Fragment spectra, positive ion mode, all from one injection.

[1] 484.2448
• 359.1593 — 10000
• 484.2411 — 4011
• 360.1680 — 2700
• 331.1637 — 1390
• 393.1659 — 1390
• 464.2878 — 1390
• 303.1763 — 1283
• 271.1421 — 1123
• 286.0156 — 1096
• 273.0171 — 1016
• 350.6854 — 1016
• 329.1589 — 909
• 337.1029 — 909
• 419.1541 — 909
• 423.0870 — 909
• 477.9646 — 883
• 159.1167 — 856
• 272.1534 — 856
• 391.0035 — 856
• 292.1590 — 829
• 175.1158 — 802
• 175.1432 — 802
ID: Low-mass fragments fit 159.1167 C12H15+. Tentative formulas, best first: C26H34N3O6+ 0.08. Observed at 3.8 min.

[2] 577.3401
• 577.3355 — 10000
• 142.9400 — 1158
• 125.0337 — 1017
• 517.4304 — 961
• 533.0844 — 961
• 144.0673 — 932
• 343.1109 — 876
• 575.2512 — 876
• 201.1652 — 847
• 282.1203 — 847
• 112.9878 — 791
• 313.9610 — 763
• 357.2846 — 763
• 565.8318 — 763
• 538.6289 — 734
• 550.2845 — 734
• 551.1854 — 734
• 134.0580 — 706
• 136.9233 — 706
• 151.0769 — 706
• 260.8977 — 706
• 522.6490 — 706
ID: Ion formula probably C30H50NaO9+. This ion alone may not settle the call. Observed at 4.5 min.

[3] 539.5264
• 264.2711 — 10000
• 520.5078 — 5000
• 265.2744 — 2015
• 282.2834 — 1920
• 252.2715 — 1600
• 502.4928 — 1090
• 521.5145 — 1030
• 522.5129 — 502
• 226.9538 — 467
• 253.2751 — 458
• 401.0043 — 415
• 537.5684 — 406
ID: Ion formula probably C34H68NO3+. What was isolated is the M+1 isotope of that ion. Observed at 9.8 min.

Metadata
Organism: Homo sapiens
MS platform: impact
Study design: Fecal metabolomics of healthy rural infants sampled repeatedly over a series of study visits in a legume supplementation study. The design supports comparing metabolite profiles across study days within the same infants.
Extract: ethanol-water (9:1)
Clinical group: healthy
Time: day 0
Material: feces
Method: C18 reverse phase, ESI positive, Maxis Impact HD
Data set: Malawi Legume Study
